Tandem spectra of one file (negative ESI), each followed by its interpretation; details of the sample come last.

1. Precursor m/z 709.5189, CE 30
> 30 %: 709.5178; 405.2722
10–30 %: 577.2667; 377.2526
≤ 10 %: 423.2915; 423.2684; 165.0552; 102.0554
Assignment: Ion formula probably C41H74O7P-. tR 134 s.

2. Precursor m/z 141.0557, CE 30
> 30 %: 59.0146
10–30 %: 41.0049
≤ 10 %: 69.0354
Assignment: C7H9O3-; most likely C7H10O3 as [M-H]-. No structure assigned. tR 131 s.
Peak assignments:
- 69.0354: C4H5O- (loss of C3H4O2)
- 59.0146: C2H3O2- (loss of C5H6O)

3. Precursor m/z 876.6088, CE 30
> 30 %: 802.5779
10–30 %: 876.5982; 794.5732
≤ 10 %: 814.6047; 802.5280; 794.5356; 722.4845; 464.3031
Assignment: Ion formula probably C48H88NNaO9P-. Another ion of the same compound would help confirm this. tR 134 s.
Peak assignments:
- 794.5732: C45H81NO8P- (loss of C3H7NaO)
- 464.3031: C26H42NO6-

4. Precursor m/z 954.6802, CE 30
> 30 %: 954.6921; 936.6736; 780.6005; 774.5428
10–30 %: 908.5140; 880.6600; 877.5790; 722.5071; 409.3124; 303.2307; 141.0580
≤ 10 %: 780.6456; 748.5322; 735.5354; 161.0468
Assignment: Ion formula probably C53H97NO11P-. tR 134 s.
Peak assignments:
- 936.6736: C53H95NO10P- (loss of H2O)
- 774.5428: C42H79O10P-•
- 748.5322: C43H75NO7P-
- 735.5354: C43H76O7P-
- 409.3124: C28H41O2-
- 141.0580: C10H7N-•

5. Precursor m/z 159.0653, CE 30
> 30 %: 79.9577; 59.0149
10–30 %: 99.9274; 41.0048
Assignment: Composition C7H11O4-; not identified further. This scan alone may not settle the call. Much of the strong signal is not assigned to this ion. The spectrum may be mixed. tR 130 s.

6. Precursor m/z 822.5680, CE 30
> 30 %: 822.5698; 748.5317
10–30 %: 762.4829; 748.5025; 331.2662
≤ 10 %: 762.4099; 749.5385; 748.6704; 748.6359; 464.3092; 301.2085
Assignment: Ion formula probably C46H81NO9P-. Another ion of the same compound would help confirm this. tR 134 s.
Peak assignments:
- 822.5698: C46H81NO9P- precursor
- 762.4829: C43H71O9P-•
- 748.5317: C43H75NO7P- (loss of C3H6O2)
- 748.5025: C43H73O8P-•

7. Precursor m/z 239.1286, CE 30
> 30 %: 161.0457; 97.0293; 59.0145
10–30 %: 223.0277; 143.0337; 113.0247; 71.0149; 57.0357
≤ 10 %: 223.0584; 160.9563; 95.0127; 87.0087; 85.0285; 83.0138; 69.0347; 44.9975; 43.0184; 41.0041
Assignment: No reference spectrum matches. No confident formula. Fragments with one fitting formula: 113.0247 C5H5O3-, 87.0087 C3H3O3-, 83.0138 C4H3O2-, 69.0347 C4H5O-, 59.0145 C2H3O2-, 43.0184 C2H3O-. tR 131 s.

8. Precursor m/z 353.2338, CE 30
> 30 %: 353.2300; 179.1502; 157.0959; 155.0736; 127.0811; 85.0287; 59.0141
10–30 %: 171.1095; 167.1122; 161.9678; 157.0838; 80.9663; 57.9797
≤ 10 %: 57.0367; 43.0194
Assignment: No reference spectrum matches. No confident formula. Fragments with one fitting formula: 85.0287 C4H5O2-, 59.0141 C2H3O2-, 43.0194 C2H3O-. tR 135 s.

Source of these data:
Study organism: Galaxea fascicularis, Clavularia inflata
Acquired on: ABI Sciex 6600 TripleTOF
Method: HILIC, negative mode
Time: 72 h
Treatment: control (27 °C)
Material: whole coral holobiont
Sample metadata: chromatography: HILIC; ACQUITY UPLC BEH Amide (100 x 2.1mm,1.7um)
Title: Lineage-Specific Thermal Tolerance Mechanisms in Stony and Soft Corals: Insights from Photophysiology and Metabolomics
